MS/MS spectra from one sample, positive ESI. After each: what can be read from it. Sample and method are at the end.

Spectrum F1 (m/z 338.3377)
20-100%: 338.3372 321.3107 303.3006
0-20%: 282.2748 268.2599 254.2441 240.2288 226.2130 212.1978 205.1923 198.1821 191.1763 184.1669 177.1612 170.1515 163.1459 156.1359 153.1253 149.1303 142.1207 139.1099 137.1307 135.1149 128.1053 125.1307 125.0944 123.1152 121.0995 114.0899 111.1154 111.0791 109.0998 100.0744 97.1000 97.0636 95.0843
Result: Precursor loses NH3 to 321.3107, H2O + NH3 to 303.3006. Formula: undetermined. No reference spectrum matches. Retention time: 2352 s.

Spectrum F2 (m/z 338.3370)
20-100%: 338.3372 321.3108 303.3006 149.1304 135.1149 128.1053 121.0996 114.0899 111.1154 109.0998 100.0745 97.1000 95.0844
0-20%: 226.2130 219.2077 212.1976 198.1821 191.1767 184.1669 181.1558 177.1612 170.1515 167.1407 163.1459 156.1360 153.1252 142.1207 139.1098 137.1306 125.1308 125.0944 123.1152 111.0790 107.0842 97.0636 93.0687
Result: Precursor loses NH3 to 321.3108, H2O + NH3 to 303.3006. Formula: undetermined. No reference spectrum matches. Retention time: 2289 s.

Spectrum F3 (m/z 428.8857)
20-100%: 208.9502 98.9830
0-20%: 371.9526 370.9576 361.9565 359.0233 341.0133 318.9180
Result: Reads as inorganic or metal-containing ion. Retention time: 2178 s.

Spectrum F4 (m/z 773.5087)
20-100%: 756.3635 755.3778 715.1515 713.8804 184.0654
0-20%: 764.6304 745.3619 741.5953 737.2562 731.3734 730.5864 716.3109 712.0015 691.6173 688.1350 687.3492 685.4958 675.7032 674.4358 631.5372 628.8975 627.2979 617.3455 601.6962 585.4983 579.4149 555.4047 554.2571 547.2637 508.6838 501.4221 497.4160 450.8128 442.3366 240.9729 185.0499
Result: Best ion formula, uncertain: C40H74N2O10P+. A better scan would help confirm this. Retention time: 2199 s.

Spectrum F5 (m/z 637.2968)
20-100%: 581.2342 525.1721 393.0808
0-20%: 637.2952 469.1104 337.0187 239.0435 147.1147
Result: Precursor loses C4H8 to 581.2342. Tentative formulas, best first: C27H51NaO13P+, score 0.12. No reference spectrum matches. Retention time: 2461 s.

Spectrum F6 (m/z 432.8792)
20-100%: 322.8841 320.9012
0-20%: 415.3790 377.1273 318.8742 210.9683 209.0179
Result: Reads as inorganic or metal-containing ion. A better scan would help confirm this. Retention time: 2151 s.

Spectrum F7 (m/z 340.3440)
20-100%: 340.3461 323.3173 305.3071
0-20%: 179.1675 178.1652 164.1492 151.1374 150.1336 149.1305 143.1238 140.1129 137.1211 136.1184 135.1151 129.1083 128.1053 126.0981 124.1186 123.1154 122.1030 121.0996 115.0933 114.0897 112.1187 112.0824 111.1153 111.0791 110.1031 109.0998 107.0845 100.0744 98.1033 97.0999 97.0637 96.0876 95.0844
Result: Precursor loses NH3 to 323.3173, H2O + NH3 to 305.3071. Formula: undetermined. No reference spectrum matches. Retention time: 2309 s.

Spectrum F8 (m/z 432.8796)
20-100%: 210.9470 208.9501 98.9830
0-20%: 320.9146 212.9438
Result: Reads as inorganic or metal-containing ion. Retention time: 2364 s.

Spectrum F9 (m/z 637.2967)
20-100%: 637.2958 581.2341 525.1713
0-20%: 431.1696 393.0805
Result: Precursor loses C4H8 to 581.2341. Tentative formulas, best first: C34H46NaO10+, score 0.29; C31H45N2O12+, score 0.11. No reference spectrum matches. Retention time: 2368 s.

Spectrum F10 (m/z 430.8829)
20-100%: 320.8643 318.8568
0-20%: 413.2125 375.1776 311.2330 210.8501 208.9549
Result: Reads as inorganic or metal-containing ion. A better scan would help confirm this. Retention time: 2471 s.

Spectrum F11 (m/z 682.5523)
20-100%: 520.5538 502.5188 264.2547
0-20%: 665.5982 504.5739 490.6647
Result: Reads as inorganic or metal-containing ion. Retention time: 2515 s.

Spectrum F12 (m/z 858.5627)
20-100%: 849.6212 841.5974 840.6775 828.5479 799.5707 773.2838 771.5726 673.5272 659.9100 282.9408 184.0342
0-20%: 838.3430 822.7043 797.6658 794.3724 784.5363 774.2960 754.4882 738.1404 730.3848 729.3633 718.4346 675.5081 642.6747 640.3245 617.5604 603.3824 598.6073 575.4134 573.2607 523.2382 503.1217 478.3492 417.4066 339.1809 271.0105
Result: Best ion formula, uncertain: C44H81N3O11P+. This ion alone may not settle the call. Retention time: 2394 s.

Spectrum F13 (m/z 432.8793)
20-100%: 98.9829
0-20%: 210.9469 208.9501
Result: Reads as inorganic or metal-containing ion. Retention time: 2228 s.

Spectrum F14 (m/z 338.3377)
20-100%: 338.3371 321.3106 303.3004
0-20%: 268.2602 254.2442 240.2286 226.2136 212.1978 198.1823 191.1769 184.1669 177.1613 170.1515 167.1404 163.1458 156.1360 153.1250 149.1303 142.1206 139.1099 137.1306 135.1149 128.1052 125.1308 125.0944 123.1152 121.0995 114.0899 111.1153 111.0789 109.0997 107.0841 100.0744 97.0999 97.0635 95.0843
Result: Precursor loses NH3 to 321.3106, H2O + NH3 to 303.3004. Formula: undetermined. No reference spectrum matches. Retention time: 2416 s.

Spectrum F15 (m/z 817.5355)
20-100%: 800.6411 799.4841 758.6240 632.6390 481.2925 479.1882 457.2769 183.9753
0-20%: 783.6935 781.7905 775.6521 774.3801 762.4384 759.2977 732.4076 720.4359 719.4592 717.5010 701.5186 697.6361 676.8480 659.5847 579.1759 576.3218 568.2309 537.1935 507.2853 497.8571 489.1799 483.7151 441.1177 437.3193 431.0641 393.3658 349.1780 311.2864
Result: Best ion formula, uncertain: C42H78N2O11P+. A better scan would help confirm this. Retention time: 2395 s.

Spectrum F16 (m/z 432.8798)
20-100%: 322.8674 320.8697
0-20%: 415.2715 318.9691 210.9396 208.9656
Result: Reads as inorganic or metal-containing ion. A better scan would help confirm this. Retention time: 2429 s.

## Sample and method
Species: Homo sapiens
Mass spectrometer: LTQ Orbitrap Velos
Study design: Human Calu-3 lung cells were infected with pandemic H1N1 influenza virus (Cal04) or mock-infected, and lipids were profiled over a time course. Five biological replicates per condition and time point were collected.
This injection: material: cultured lung cells, lipid extract; extract: MPLEx chloroform/methanol, organic phase (lipids); treatment: pandemic H1N1 influenza virus (Cal04); method: lipidomics LC-MS/MS, positive mode, C18 column, LTQ Orbitrap Velos; time: 7 h; strain: Calu-3
Dataset: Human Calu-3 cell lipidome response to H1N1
Keywords: omics, lipidomics, H7N9
Accession: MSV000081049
